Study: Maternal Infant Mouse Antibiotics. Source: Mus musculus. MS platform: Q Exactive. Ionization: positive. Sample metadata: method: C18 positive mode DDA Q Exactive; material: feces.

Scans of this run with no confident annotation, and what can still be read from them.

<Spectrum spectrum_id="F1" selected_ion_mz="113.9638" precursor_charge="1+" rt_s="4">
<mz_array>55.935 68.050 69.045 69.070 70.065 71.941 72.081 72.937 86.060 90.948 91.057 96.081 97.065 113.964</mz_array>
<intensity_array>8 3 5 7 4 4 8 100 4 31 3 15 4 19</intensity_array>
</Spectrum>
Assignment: Probably not a sample metabolite as such: iron adduct ion, FeC2H4NO+.

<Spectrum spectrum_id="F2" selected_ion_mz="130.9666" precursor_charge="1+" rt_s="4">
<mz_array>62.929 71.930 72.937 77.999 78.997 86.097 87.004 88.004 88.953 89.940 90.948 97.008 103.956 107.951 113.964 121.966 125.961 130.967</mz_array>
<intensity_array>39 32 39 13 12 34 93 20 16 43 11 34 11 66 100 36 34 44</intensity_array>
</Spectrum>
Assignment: Probably not a sample metabolite as such: iron adduct ion, FeC2H5NO2+.

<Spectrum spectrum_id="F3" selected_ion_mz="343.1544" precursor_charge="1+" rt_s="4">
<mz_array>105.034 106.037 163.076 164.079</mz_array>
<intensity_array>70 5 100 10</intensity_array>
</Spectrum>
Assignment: [M+H]+ of C20H22O5; best candidate, uncertain: Di(propylene glycol) dibenzoate, CC(COCC(C)OC(=O)c1ccccc1)OC(=O)c1ccccc1.
Chance of each structure for C20H22O5 [M+H]+: Di(propylene glycol) dibenzoate, CC(COCC(C)OC(=O)c1ccccc1)OC(=O)c1ccccc1 0.61; 2-(2-benzoyloxypropoxy)propyl benzoate, CC(COC(=O)c1ccccc1)OCC(C)OC(=O)c1ccccc1 0.11; 3-(3-benzoyloxypropoxy)propyl benzoate, O=C(OCCCOCCCOC(=O)c1ccccc1)c1ccccc1 0.10; 2-(1-benzoyloxypropan-2-yloxy)propyl benzoate, CC(COC(=O)c1ccccc1)OC(C)COC(=O)c1ccccc1 0.09; none of these 0.09
Peaks: 163.076: C10H11O2+; 105.034: C7H5O+

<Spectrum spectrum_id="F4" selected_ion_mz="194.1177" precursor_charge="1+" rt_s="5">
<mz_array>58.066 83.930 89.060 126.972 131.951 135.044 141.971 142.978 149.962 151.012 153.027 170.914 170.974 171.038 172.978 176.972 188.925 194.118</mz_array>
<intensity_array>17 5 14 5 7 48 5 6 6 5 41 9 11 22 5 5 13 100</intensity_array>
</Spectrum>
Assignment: Tentative composition C11H16NO2+.

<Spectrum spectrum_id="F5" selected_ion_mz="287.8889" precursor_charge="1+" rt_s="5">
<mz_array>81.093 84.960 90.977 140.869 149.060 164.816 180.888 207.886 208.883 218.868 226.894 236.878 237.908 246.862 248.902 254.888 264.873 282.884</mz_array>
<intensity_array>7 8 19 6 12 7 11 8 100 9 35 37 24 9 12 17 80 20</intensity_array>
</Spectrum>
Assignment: Reads as inorganic or metal-containing ion.

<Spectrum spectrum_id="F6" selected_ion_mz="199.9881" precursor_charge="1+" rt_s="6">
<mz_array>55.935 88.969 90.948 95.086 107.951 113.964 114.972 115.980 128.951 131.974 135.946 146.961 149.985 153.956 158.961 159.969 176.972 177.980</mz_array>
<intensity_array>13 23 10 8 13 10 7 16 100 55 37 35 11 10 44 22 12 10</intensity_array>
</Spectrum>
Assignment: Reads as inorganic or metal-containing ion.

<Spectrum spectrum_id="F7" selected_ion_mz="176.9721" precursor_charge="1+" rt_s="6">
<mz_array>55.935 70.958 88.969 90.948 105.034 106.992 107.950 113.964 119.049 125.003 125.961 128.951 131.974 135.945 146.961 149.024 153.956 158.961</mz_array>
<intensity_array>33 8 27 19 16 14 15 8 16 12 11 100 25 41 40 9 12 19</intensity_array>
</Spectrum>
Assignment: Reads as inorganic or metal-containing ion.

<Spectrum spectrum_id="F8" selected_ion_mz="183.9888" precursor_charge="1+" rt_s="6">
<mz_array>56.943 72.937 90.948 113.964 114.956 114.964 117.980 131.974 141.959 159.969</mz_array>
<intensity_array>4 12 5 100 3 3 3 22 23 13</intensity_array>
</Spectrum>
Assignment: Reads as inorganic or metal-containing ion.

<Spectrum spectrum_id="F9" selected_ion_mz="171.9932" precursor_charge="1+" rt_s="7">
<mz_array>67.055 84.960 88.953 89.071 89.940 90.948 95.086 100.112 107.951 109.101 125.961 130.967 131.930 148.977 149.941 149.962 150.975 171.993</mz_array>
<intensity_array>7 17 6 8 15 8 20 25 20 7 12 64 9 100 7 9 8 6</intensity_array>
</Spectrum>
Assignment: Reads as inorganic or metal-containing ion.

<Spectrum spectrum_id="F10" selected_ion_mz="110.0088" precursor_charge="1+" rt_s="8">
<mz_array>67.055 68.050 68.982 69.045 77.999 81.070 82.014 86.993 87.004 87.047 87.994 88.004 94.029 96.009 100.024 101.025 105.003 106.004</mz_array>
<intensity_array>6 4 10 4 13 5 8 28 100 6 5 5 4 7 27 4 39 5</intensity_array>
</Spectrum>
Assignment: Probably not a sample metabolite as such: magnesium adduct ion, MgC3H4NO2+.

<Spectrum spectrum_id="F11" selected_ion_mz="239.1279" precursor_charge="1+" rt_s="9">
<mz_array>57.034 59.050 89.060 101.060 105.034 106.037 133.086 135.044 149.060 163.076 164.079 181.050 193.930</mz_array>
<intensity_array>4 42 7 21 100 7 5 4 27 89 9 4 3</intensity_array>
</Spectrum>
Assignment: C13H19O4+; most likely C13H18O4 as [M+H]+. No structure assigned.
Peaks: 181.050: C9H9O4+ (loss of C4H10); 163.076: C10H11O2+ (loss of C3H8O2); 149.060: C9H9O2+ (loss of C4H10O2); 133.086: C6H13O3+; 105.034: C7H5O+; 101.060: C5H9O2+; 89.060: C4H9O2+; 59.050: C3H7O+

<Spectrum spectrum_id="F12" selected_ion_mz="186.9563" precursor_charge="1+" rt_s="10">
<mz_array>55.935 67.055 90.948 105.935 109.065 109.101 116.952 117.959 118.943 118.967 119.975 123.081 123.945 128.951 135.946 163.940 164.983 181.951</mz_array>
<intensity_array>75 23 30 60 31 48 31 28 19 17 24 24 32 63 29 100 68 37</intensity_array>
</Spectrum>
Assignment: Reads as inorganic or metal-containing ion.

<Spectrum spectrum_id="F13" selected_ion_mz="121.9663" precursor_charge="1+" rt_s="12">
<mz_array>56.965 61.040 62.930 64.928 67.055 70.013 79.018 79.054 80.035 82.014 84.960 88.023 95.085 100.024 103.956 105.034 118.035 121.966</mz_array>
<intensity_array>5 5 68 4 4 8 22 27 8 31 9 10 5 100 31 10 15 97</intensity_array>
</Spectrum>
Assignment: Precursor loses H2O to 103.956. No formula scored well. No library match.

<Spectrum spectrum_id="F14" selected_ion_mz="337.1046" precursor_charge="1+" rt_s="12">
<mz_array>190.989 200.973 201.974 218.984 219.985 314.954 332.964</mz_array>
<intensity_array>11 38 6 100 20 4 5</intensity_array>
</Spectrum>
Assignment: Reads as metal adduct ion.

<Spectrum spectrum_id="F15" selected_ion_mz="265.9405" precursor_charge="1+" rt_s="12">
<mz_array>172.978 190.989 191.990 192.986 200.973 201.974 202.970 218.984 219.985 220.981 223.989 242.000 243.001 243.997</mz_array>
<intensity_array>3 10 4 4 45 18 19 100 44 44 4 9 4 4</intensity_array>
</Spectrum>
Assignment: Reads as inorganic or metal-containing ion.

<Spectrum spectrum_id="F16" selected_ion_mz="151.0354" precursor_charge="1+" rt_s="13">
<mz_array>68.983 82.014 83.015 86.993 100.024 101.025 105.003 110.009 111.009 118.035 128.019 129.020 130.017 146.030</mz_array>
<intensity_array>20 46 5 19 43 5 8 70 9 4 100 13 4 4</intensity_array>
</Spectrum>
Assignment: Probably not a sample metabolite as such: magnesium adduct ion, MgC5H7N2O2+.

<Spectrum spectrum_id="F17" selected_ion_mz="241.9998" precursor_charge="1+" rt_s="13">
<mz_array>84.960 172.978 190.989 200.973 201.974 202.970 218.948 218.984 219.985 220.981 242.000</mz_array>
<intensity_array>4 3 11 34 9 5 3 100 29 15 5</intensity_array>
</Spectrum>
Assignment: Reads as inorganic or metal-containing ion.

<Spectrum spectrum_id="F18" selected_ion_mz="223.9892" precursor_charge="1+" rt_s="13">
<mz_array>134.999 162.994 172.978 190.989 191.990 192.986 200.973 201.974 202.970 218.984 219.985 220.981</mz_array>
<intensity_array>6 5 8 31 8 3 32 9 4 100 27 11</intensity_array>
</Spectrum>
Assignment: Reads as metal adduct ion.

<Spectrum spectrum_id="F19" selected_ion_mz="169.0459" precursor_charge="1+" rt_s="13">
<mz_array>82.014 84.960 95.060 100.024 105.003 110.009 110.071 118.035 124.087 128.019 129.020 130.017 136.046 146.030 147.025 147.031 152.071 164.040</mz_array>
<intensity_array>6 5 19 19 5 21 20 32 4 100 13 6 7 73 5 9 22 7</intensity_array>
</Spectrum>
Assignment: Probably not a sample metabolite as such: magnesium adduct ion, MgC5H9N2O3+. This scan alone may not settle the call.

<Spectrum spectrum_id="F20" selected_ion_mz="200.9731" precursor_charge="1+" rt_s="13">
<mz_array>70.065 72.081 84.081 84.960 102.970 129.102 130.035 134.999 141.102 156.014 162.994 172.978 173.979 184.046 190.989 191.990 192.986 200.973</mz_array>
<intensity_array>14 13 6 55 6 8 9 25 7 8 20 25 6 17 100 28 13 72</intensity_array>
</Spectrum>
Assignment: Reads as inorganic or metal-containing ion. This scan alone may not settle the call.

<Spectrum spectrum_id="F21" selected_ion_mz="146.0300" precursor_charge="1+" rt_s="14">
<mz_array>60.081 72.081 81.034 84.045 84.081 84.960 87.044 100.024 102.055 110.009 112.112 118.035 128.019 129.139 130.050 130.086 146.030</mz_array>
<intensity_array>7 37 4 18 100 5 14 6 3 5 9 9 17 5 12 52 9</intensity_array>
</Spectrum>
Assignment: Probably not a sample metabolite as such: magnesium adduct ion, MgC3H8NO4+.

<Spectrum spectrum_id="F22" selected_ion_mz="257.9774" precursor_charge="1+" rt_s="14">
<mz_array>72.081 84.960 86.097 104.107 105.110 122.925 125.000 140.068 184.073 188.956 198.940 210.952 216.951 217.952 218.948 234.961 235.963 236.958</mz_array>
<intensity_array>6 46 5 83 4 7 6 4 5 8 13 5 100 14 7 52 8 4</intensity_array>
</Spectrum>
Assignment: Reads as inorganic or metal-containing ion. This scan alone may not settle the call.

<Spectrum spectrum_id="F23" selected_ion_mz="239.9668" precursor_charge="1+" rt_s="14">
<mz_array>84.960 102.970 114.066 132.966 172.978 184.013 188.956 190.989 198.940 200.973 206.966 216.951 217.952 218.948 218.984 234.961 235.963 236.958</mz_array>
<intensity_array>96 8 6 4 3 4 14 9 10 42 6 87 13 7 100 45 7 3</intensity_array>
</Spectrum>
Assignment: Reads as inorganic or metal-containing ion.

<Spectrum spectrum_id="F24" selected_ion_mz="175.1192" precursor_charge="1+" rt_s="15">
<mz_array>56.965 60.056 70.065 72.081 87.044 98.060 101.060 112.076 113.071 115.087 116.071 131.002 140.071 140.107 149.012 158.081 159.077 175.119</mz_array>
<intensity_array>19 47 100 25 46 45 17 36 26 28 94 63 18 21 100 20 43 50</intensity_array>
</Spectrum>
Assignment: [M+H]+ of C6H14N4O2; best candidate, uncertain: Arginine, NC(N)=NCCCC(N)C(=O)O.
Chance of each structure for C6H14N4O2 [M+H]+: Arginine, NC(N)=NCCCC(N)C(=O)O 0.57; 5-amino-2-(diaminomethylideneamino)pentanoic acid, NCCCC(N=C(N)N)C(=O)O 0.03; none of these 0.40
Peaks: 175.119: C6H15N4O2+ (precursor); 116.071: C5H10NO2+ (loss of CH5N3); 115.087: C5H11N2O+ (loss of CH4N2O); 113.071: C5H9N2O+ (loss of CH6N2O); 98.060: C5H8NO+ (loss of CH7N3O); 87.044: C4H7O2+ (loss of C2H8N4); 72.081: C4H10N+; 70.065: C4H8N+

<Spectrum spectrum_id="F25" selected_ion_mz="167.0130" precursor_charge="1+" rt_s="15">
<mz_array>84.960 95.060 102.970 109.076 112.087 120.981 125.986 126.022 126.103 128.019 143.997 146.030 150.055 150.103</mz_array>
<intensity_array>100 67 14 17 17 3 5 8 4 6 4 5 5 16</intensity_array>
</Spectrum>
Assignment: Reads as inorganic or metal-containing ion. This scan alone may not settle the call.
